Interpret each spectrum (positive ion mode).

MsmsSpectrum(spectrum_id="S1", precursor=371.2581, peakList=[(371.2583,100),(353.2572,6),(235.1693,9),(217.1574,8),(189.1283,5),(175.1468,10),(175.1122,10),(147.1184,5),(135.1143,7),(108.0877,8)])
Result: Ion formula C24H35O3+; adduct and structure open. Elutes at 418 s.

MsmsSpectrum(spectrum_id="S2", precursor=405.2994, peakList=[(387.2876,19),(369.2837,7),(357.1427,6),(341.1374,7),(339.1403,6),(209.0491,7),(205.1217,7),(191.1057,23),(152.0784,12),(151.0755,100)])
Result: [M+H]+ of C25H40O4; a weak lead is 11'-Carboxy-gamma-chromanol, Cc1c(O)cc2c(c1C)OC(C)(CCCC(C)CCCC(C)CCC(=O)O)CC2 or something close to it. Elutes at 419 s.
Possible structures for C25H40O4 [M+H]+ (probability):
  11'-Carboxy-gamma-chromanol, Cc1c(O)cc2c(c1C)OC(C)(CCCC(C)CCCC(C)CCC(=O)O)CC2 (40%)
  not listed (60%)
Peak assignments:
  151.0755 = C9H11O2+
  191.1057 = C12H15O2+
  205.1217 = C13H17O2+
  387.2876 = C25H39O3+ (loss of H2O)

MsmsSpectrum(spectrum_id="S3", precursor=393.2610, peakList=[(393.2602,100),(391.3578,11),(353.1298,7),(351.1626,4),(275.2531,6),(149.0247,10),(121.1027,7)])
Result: Best ion formula, uncertain: C21H38NaO5+. This scan alone may not settle the call. Elutes at 425 s.

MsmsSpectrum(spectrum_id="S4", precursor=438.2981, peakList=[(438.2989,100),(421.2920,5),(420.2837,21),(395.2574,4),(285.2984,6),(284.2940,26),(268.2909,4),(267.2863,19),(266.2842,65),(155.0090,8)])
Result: Best ion formula, uncertain: C21H45NO6P+. This scan alone may not settle the call. Elutes at 427 s.
Peak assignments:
  266.2842 = C18H36N+
  284.2940 = C18H38NO+
  395.2574 = C19H40O6P+ (loss of C2H5N)
  438.2989 = precursor

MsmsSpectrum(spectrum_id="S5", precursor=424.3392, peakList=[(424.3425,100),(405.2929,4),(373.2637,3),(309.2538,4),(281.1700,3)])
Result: Best ion formula, uncertain: C25H46NO4+. This scan alone may not settle the call. Elutes at 429 s.

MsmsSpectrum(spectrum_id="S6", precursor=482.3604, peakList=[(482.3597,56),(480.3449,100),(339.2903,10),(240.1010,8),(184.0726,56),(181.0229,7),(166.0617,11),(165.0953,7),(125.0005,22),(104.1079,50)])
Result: Likely the lipid LPC O-16:0 (C24H52NO6P, [M+H]+). Elutes at 434 s.
Peak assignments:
  104.1079 = C5H14NO+
  125.0005 = C2H6O4P+
  166.0617 = C5H13NO3P+
  184.0726 = C5H15NO4P+
  339.2903 = C21H39O3+
  482.3597 = precursor

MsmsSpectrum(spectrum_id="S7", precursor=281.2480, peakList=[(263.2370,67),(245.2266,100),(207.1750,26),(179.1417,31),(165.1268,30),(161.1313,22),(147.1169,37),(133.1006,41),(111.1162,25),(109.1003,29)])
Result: Ion C18H33O2+, likely [M+H]+ of C18H32O2; structure open. Elutes at 442 s.
Peak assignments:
  109.1003 = C8H13+
  111.1162 = C8H15+
  133.1006 = C10H13+
  147.1169 = C11H15+
  165.1268 = C11H17O+
  207.1750 = C14H23O+ (loss of C4H10O)
  245.2266 = C18H29+ (loss of 2 H2O)
  263.2370 = C18H31O+ (loss of H2O)

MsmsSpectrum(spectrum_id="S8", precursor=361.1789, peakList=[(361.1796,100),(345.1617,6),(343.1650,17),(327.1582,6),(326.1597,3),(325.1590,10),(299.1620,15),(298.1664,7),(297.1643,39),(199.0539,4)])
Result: Neutral losses: 2 H2O to 325.1590, CH2O2 + H2O to 297.1643. No confident formula. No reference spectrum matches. Elutes at 443 s.

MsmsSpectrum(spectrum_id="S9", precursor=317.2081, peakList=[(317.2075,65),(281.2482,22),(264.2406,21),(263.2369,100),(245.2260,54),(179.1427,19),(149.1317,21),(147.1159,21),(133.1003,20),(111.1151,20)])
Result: Fragments with one fitting formula: 149.1317 C11H17+. No confident formula. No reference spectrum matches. Elutes at 443 s.

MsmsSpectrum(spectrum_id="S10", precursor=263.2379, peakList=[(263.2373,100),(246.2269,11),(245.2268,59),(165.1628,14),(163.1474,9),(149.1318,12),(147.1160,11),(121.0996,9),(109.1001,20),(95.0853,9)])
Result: Tentatively the lipid FA 18:2 (C18H32O2, [M+H-H2O]+). Elutes at 444 s.
Peak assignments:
  95.0853 = C7H11+
  147.1160 = C11H15+
  149.1318 = C11H17+
  163.1474 = C12H19+
  165.1628 = C12H21+ (loss of C6H10O)
  245.2268 = C18H29+ (loss of H2O)
  263.2373 = precursor

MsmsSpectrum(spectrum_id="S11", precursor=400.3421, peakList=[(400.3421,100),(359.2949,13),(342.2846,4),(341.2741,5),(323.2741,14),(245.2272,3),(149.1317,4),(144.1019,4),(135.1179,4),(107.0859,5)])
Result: Ion formula C23H46NO4+; adduct and structure open. This scan alone may not settle the call. Elutes at 453 s.

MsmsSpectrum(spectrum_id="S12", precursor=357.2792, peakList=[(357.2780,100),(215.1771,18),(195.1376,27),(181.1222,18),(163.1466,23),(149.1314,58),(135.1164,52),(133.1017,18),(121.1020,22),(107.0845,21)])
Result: Ion formula C24H37O2+; adduct and structure open. Elutes at 454 s.

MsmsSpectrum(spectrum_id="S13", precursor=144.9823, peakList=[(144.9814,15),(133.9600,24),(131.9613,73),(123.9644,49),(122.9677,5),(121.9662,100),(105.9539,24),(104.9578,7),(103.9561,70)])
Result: Likely inorganic or metal-containing ion. Elutes at 455 s.

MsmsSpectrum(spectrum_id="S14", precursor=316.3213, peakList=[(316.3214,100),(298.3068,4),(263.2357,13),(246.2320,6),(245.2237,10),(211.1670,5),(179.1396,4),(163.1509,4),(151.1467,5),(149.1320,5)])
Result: No confident formula. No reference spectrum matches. Elutes at 455 s.

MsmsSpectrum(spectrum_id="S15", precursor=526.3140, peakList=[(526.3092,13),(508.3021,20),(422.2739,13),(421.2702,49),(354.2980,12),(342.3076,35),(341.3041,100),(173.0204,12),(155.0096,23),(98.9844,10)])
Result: Likely the lipid LPS 18:0 (C24H48NO9P, [M+H]+). Elutes at 461 s.
Peak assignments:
  98.9844 = H4O4P+
  155.0096 = C3H8O5P+
  173.0204 = C3H10O6P+
  341.3041 = C21H41O3+
  354.2980 = C21H40NO3+
  421.2702 = C21H42O6P+
  508.3021 = C24H47NO8P+ (loss of H2O)
  526.3092 = precursor

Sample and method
Source: Homo sapiens
Mass spectrometer: maXis
Study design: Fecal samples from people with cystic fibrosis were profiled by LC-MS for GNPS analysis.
Clinical group: cystic fibrosis
Material: feces
Title: CF Fecal study
